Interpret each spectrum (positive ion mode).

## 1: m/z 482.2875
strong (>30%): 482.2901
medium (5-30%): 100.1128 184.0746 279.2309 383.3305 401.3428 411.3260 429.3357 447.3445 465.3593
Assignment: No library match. Formula: undetermined. Fragments with one fitting formula: 100.1128 C6H14N+. RT 1.1 min.

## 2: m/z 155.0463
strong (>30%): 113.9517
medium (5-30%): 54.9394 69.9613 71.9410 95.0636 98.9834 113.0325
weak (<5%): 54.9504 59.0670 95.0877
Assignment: Reads as inorganic or metal-containing ion. Estimated probability 0.80. RT 1.1 min.

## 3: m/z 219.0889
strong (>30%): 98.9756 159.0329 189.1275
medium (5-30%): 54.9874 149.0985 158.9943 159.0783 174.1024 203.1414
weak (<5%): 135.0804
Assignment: Reads as metal adduct ion. Estimated probability 0.71. RT 1.1 min.

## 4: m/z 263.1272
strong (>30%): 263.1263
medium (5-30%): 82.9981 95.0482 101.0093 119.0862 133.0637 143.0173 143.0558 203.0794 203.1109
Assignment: Ion formula C15H19O4+; adduct and structure open. This scan alone may not settle the call. RT 1.1 min.

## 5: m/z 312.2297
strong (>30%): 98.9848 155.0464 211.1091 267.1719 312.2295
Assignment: Ion C14H35NO4P+, likely [M+NH4]+ of C14H31O4P; structure open. Likely class: Organic phosphoric acids and derivatives. Estimated probability 0.71. RT 1.1 min.
Ranked candidates for C14H31O4P [M+NH4]+: dibutyl hexyl phosphate, CCCCCCOP(=O)(OCCCC)OCCCC 0.11; butyl ethyl octyl phosphate, CCCCCCCCOP(=O)(OCC)OCCCC 0.04; not listed 0.85
Assigned peaks: 98.9848: H4O4P+; 155.0464: C4H12O4P+; 211.1091: C8H20O4P+; 267.1719: C12H28O4P+ (loss of C2H7N); 312.2295: C14H35NO4P+ (precursor)

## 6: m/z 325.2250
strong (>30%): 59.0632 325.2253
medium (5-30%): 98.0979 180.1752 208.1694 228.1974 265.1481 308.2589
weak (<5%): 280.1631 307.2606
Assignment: Tentative composition C14H34N2O4P+. Another ion of the same compound would help confirm this. RT 1.1 min.

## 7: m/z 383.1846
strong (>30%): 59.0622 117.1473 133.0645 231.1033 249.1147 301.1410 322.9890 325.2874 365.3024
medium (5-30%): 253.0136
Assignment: Tentative composition C23H27O5+. RT 1.1 min.

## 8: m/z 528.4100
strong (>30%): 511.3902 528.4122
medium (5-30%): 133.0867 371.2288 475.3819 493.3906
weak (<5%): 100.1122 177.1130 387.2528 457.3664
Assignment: Ion formula C26H58NO9+; adduct and structure open. This scan alone may not settle the call. RT 1.1 min.

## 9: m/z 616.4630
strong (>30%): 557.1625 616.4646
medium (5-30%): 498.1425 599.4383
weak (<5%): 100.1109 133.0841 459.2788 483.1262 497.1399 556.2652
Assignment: Ion formula C30H66NO11+; adduct and structure open. This scan alone may not settle the call. RT 1.1 min.

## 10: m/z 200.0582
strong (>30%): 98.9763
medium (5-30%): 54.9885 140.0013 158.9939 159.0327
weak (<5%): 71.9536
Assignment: Reads as calcium adduct ion (CaC7H14NO3+). Estimated probability 0.58. RT 1.1 min.

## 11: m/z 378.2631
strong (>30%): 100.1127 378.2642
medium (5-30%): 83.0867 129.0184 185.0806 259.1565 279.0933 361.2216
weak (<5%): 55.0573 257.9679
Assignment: Ion C22H36NO4+, likely [M+H]+ of C22H35NO4; structure open. Likely class: Benzene and substituted derivatives. This scan alone may not settle the call. Estimated probability 0.79. RT 1.1 min.
Ranked candidates for C22H35NO4 [M+H]+: CCCCCCCCOC(=O)c1ccccc1C(=O)OCCN(CC)CC 0.14; not listed 0.86
Assigned peaks: 100.1127: C6H14N+; 129.0184: C5H5O4+; 185.0806: C9H13O4+; 378.2642: C22H36NO4+ (precursor)

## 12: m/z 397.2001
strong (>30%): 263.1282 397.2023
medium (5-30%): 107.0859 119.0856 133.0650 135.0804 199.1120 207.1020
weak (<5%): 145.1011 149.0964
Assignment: Tentative composition C24H29O5+. Estimated probability 0.58. RT 1.1 min.
Ranked candidates for C24H30O6 [M+H-H2O]+: Dimethyldibenzylidene sorbitol, Cc1ccc(C2OC3COC(c4ccc(C)c(C)c4)OC3C(C(O)CO)O2)cc1C 0.10; Cc1cc(C)cc(C2OC3COC(c4cc(C)cc(C)c4)OC3C(C(O)CO)O2)c1 0.03; not listed 0.87
Assigned peaks: 107.0859: C8H11+; 119.0856: C9H11+; 133.0650: C9H9O+; 135.0804: C9H11O+; 145.1011: C11H13+; 149.0964: C10H13O+; 199.1120: C14H15O+; 207.1020: C12H15O3+; 263.1282: C15H19O4+; 397.2023: C24H29O5+ (precursor)

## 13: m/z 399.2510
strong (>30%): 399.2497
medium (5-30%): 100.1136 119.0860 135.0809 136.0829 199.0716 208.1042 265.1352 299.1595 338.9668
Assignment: Tentative composition C18H40O7P+. This scan alone may not settle the call. RT 1.1 min.

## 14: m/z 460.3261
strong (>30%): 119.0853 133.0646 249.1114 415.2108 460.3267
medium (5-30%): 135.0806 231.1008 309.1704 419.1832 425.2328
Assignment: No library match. Formula: undetermined. Fragments with one fitting formula: 135.0806 C9H11O+, 119.0853 C9H11+. RT 1.1 min.

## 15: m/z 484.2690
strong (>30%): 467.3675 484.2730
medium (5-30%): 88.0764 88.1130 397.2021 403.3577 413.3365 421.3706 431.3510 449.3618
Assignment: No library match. Formula: undetermined. Fragments with one fitting formula: 88.0764 C4H10NO+. RT 1.1 min.

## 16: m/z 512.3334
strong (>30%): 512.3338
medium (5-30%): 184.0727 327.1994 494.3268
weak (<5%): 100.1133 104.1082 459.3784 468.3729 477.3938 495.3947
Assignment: Tentative composition C24H51NO8P+. RT 1.2 min.

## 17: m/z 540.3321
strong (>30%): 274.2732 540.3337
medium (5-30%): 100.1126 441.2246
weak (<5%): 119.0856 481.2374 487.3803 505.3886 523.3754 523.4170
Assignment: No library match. Candidate ion formulas, none certain: C32H46NO6+, score 0.19. Fragments with one fitting formula: 119.0856 C9H11+, 100.1126 C6H14N+. RT 1.2 min.

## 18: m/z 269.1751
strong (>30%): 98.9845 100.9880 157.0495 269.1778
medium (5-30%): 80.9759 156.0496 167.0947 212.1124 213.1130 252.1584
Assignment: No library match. Formula: undetermined. Losses from the precursor: C4H8 to 213.1130. RT 1.2 min.

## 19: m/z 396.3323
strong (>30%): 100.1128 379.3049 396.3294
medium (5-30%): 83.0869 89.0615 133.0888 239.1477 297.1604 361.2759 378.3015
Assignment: Tentative composition C20H46NO6+. Likely class: Organooxygen compounds. This scan alone may not settle the call. Estimated probability 0.73. RT 1.2 min.
Assigned peaks: 239.1477: C10H23O6+; 379.3049: C20H43O6+ (loss of NH3); 396.3294: C20H46NO6+ (precursor)

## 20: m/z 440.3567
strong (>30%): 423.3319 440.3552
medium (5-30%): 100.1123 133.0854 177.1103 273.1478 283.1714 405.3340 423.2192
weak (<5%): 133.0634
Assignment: Tentative composition C22H50NO7+. Likely class: Organooxygen compounds. This scan alone may not settle the call. Estimated probability 0.89. RT 1.2 min.
Assigned peaks: 133.0854: C6H13O3+; 423.3319: C22H47O7+ (loss of NH3); 440.3552: C22H50NO7+ (precursor)

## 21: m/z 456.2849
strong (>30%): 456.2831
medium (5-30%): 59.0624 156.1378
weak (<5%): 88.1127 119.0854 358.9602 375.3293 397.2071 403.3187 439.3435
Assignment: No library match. Formula: undetermined. Fragments with one fitting formula: 119.0854 C9H11+, 88.1127 C5H14N+. RT 1.2 min.

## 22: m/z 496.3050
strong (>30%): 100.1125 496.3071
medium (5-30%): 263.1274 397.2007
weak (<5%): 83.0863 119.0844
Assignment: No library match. Candidate ion formulas, none certain: C30H42NO5+, score 0.71. If C30H42NO5+: fragment formulas: 397.2007 C24H29O5+, 263.1274 C15H19O4+, 100.1125 C6H14N+, 83.0863 C6H11+. RT 1.2 min.

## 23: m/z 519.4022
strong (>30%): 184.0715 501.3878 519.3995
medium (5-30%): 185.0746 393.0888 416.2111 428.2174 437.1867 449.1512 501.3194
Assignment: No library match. Formula: undetermined. RT 1.2 min.

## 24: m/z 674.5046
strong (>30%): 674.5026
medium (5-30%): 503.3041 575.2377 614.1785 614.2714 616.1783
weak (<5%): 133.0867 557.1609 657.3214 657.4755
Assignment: Tentative composition C33H72NO12+. RT 1.2 min.

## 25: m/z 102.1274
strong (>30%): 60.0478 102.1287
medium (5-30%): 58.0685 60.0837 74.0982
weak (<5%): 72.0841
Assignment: Tentative composition C6H16N+. RT 1.2 min.

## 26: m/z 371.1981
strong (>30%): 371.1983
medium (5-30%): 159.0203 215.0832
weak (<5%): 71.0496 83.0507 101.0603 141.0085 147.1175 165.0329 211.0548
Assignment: Reads as metal adduct ion. Estimated probability 0.51. RT 1.2 min.

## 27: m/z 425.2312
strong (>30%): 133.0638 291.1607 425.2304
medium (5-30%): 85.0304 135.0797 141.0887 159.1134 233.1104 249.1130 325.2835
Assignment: Tentative composition C26H33O5+. This scan alone may not settle the call. RT 1.2 min.

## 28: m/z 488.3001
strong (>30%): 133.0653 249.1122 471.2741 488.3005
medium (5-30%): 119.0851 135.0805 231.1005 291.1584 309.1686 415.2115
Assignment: Tentative composition C28H42NO6+. Estimated probability 0.89. RT 1.2 min.
Assigned peaks: 119.0851: C9H11+; 133.0653: C9H9O+; 135.0805: C9H11O+; 231.1005: C14H15O3+; 249.1122: C14H17O4+; 291.1584: C17H23O4+; 309.1686: C17H25O5+; 415.2115: C24H31O6+ (loss of C4H11N); 471.2741: C28H39O6+ (loss of NH3); 488.3005: C28H42NO6+ (precursor)

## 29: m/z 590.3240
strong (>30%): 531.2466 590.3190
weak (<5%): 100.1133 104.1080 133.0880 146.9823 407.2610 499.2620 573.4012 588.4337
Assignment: Likely the lipid LPC 22:6 (C30H50NO7P, [M+Na]+). Estimated probability 0.73. RT 1.2 min.
Assigned peaks: 531.2466: C27H41NaO7P+ (loss of C3H9N); 590.3190: C30H50NNaO7P+ (precursor)

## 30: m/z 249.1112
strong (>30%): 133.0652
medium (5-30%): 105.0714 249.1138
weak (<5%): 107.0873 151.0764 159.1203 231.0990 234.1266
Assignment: Tentative composition C14H17O4+. This scan alone may not settle the call. Estimated probability 0.82. RT 1.3 min.
Assigned peaks: 133.0652: C9H9O+; 249.1138: C14H17O4+ (precursor)

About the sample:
Run type: pooled QC
Method: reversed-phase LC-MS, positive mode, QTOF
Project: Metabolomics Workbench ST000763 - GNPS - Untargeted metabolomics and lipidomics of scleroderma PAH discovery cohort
